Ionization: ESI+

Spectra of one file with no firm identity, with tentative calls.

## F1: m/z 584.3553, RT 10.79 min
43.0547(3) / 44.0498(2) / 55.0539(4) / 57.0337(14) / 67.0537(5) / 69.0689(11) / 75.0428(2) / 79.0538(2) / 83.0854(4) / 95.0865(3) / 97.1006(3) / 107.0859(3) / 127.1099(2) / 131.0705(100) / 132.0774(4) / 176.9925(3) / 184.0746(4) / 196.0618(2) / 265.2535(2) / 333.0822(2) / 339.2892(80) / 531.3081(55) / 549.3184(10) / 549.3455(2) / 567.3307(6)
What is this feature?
Best ion formula, uncertain: C27H55NO10P+.
Peak formulas, by exact mass: 567.3307 C27H52O10P+; 549.3184 C27H50O9P+; 531.3081 C27H48O8P+; 339.2892 C21H39O3+; 131.0705 C6H11O3+; 69.0689 C5H9+; 67.0537 C5H7+; 57.0337 C3H5O+

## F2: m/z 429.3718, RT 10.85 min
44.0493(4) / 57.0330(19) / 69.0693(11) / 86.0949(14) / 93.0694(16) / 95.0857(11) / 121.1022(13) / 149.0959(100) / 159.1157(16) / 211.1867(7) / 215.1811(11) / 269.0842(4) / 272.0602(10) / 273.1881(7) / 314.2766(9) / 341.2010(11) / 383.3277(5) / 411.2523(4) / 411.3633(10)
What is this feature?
By mass alone: 149.0959 C10H13O+, 95.0857 C7H11+, 57.0330 C3H5O+. No formula scored well. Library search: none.

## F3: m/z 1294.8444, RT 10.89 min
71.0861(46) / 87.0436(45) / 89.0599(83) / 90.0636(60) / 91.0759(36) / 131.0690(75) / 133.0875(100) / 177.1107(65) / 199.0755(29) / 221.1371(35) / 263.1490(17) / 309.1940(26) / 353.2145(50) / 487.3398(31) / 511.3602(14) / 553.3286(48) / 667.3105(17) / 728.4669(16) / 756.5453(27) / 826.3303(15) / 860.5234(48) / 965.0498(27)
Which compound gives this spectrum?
By mass alone: 89.0599 C4H9O2+, 87.0436 C4H7O2+. No formula scored well. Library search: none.

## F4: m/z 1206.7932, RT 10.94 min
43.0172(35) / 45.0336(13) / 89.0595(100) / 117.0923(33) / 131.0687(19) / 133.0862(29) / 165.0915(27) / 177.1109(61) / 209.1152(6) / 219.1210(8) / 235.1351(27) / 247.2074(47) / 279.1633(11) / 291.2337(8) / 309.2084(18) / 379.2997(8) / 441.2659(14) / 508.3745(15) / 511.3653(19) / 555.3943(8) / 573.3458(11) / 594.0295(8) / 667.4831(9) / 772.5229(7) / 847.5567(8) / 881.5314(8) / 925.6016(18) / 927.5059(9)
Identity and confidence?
By mass alone: 165.0915 C10H13O2+, 133.0862 C6H13O3+, 89.0595 C4H9O2+, 45.0336 C2H5O+. No formula scored well. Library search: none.

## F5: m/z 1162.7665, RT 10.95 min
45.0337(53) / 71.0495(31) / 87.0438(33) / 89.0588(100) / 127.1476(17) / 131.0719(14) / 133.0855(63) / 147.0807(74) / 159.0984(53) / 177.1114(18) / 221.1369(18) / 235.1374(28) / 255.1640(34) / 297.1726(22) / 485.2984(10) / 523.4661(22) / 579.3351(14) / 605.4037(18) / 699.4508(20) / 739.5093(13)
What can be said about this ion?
By mass alone: 133.0855 C6H13O3+, 87.0438 C4H7O2+, 71.0495 C4H7O+, 45.0337 C2H5O+. No formula scored well. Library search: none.

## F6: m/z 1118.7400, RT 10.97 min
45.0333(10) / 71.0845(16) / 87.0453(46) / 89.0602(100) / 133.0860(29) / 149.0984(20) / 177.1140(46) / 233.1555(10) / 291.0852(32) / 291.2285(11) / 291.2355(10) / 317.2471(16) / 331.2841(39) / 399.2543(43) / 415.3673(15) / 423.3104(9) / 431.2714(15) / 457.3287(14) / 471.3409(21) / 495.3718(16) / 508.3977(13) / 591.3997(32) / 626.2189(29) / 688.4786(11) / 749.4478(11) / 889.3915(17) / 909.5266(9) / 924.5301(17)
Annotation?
By mass alone: 133.0860 C6H13O3+, 45.0333 C2H5O+. No formula scored well. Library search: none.

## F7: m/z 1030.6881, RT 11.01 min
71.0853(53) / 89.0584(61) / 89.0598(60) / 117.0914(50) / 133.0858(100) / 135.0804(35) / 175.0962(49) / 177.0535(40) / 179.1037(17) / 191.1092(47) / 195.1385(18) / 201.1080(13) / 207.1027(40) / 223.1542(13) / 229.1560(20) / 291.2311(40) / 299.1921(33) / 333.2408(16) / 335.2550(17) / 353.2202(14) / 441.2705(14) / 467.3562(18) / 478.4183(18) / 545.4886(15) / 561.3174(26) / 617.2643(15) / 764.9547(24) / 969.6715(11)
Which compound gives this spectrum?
By mass alone: 135.0804 C9H11O+, 133.0858 C6H13O3+, 117.0914 C6H13O2+, 89.0598 C4H9O2+, 71.0853 C5H11+. No formula scored well. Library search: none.

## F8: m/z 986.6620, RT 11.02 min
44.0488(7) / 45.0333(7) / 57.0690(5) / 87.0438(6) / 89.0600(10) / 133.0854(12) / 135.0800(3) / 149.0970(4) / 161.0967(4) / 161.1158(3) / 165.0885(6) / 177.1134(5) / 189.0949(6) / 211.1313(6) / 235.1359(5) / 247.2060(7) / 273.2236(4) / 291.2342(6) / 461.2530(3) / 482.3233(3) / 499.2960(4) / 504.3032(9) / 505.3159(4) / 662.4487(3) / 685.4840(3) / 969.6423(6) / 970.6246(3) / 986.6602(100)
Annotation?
By mass alone: 89.0600 C4H9O2+, 87.0438 C4H7O2+, 45.0333 C2H5O+. No formula scored well. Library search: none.

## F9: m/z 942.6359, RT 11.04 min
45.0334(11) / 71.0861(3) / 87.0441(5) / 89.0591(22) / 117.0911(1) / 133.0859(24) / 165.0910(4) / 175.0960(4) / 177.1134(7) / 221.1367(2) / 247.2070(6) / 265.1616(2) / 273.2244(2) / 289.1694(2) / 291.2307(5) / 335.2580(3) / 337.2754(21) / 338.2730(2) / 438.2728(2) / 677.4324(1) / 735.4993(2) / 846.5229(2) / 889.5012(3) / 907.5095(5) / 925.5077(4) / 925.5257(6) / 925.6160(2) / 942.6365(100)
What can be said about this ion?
By mass alone: 165.0910 C10H13O2+, 133.0859 C6H13O3+, 117.0911 C6H13O2+, 87.0441 C4H7O2+, 45.0334 C2H5O+. No formula scored well. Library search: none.

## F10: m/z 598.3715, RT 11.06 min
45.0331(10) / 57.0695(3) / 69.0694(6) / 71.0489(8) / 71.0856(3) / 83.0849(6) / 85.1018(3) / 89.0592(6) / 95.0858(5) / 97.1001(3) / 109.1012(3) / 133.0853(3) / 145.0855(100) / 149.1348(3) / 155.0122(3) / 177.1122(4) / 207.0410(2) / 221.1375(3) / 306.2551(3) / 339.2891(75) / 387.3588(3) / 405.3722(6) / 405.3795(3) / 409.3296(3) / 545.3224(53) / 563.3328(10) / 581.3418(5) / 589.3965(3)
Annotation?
Best ion formula, uncertain: C28H57NO10P+.
Peak formulas, by exact mass: 563.3328 C28H52O9P+; 545.3224 C28H50O8P+; 405.3722 C27H49O2+; 339.2891 C21H39O3+; 177.1122 C8H17O4+; 145.0855 C7H13O3+; 95.0858 C7H11+; 89.0592 C4H9O2+; 83.0849 C6H11+; 71.0489 C4H7O+; 69.0694 C5H9+; 45.0331 C2H5O+

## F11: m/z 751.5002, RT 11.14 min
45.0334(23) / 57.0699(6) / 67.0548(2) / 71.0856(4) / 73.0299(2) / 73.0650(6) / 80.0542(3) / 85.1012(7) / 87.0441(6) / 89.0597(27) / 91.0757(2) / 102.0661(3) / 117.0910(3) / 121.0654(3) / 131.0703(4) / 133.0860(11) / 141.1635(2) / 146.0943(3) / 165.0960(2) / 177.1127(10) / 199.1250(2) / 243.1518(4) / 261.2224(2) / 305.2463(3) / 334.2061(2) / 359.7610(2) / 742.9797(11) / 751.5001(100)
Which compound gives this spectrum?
By mass alone: 141.1635 C10H21+, 133.0860 C6H13O3+, 131.0703 C6H11O3+, 117.0910 C6H13O2+, 102.0661 C3H8N3O+, 91.0757 C4H11O2+, 89.0597 C4H9O2+, 87.0441 C4H7O2+, 85.1012 C6H13+, 73.0650 C4H9O+, 71.0856 C5H11+, 57.0699 C4H9+, 45.0334 C2H5O+. No formula scored well. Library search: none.

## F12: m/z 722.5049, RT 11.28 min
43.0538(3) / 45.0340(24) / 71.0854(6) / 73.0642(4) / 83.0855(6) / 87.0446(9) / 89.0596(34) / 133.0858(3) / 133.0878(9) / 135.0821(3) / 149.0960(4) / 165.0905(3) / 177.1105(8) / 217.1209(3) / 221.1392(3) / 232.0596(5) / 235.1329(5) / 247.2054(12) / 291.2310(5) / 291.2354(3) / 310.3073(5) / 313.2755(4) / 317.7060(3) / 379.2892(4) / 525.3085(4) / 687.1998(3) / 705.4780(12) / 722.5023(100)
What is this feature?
Best ion formula, uncertain: C37H72NO12+. Class: Phenol ethers. Confidence 0.82.
Peak formulas, by exact mass: 722.5023 C37H72NO12+ (precursor); 705.4780 C37H69O12+; 313.2755 C22H35N+•; 291.2310 C19H31O2+; 247.2054 C17H27O+; 235.1329 C14H19O3+; 232.0596 C12H10NO4+; 221.1392 C10H21O5+; 165.0905 C10H13O2+; 149.0960 C10H13O+; 133.0858 C6H13O3+; 89.0596 C4H9O2+; 87.0446 C4H7O2+; 83.0855 C6H11+; 73.0642 C4H9O+; 71.0854 C5H11+; 45.0340 C2H5O+; 43.0538 C3H7+

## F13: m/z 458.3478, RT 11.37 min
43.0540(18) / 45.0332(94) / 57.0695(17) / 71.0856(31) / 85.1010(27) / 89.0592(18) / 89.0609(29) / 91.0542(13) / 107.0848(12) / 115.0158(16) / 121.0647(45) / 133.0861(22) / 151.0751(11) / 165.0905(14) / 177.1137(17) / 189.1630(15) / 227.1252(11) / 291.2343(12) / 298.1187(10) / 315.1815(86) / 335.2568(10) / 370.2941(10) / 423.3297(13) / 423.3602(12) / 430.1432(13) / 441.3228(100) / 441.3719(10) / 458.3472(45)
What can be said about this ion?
Best ion formula, uncertain: C25H48NO6+.

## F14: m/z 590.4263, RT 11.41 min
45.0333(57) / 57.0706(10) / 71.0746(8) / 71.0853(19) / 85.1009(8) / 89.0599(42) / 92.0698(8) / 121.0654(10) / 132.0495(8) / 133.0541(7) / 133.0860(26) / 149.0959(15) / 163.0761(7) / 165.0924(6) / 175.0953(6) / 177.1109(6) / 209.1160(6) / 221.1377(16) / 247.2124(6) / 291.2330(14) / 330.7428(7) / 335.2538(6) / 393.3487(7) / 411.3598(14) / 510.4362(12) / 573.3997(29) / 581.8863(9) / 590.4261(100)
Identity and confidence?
Ion C31H60NO9+, likely [M+NH4]+ of C31H56O9; structure open. Class: Phenol ethers. Confidence 0.81.
Peak formulas, by exact mass: 590.4261 C31H60NO9+ (precursor); 573.3997 C31H57O9+; 163.0761 C10H11O2+; 149.0959 C10H13O+; 121.0654 C8H9O+; 85.1009 C6H13+; 71.0853 C5H11+; 57.0706 C4H9+; 45.0333 C2H5O+
Chance of each structure for C31H56O9 [M+NH4]+: CCCCCCCCCc1ccc(OCCOCCOCCOCCOCCOCCOCCOCCO)cc1 (44%); none of these (56%)

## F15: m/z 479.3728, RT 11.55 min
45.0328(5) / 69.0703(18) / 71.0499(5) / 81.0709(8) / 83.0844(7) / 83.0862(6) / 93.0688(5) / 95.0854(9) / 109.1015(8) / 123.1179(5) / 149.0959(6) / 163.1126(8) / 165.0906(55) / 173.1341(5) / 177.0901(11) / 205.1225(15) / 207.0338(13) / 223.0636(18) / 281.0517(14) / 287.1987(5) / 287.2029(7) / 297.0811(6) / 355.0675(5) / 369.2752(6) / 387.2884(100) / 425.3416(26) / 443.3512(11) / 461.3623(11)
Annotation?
Best ion formula, uncertain: C29H51O5+. Confidence 0.82.
Peak formulas, by exact mass: 461.3623 C29H49O4+; 443.3512 C29H47O3+; 425.3416 C29H45O2+; 205.1225 C13H17O2+; 177.0901 C11H13O2+; 165.0906 C10H13O2+; 163.1126 C11H15O+; 149.0959 C10H13O+; 109.1015 C8H13+; 95.0854 C7H11+; 83.0862 C6H11+; 71.0499 C4H7O+; 69.0703 C5H9+; 45.0328 C2H5O+
Chance of each structure for C29H50O5 [M+H]+: Homocastasterone, CCC(C(C)C)C(O)C(O)C(C)C1CCC2C3CC(=O)C4CC(O)C(O)CC4(C)C3CCC12C (30%); none of these (70%)

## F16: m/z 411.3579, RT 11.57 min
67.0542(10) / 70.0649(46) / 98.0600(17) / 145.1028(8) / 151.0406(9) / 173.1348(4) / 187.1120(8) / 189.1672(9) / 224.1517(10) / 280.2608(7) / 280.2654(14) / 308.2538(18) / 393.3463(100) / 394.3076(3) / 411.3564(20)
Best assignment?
Best ion formula, uncertain: C24H47N2O3+.

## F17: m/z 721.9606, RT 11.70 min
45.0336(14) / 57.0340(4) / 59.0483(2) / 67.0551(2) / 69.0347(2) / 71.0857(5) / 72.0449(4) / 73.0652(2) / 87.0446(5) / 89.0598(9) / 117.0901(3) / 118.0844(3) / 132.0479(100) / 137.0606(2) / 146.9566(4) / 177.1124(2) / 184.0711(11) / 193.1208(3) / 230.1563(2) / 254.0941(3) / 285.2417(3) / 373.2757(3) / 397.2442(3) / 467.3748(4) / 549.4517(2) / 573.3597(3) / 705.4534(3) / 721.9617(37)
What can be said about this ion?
By mass alone: 89.0598 C4H9O2+, 71.0857 C5H11+, 45.0336 C2H5O+. No formula scored well. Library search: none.

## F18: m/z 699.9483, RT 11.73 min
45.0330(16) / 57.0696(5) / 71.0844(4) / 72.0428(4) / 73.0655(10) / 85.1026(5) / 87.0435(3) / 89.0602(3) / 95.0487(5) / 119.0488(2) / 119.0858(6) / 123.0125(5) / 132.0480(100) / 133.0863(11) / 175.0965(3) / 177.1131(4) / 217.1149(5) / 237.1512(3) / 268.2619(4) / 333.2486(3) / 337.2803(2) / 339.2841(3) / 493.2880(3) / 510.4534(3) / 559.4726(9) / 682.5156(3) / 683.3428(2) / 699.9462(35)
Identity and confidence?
By mass alone: 133.0863 C6H13O3+, 119.0858 C9H11+. No formula scored well. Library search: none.

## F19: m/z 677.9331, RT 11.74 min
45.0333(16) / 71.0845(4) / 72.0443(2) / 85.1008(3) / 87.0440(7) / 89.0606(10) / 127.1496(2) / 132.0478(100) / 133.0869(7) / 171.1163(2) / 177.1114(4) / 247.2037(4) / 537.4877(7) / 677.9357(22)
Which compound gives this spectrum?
By mass alone: 87.0440 C4H7O2+, 45.0333 C2H5O+. No formula scored well. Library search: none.
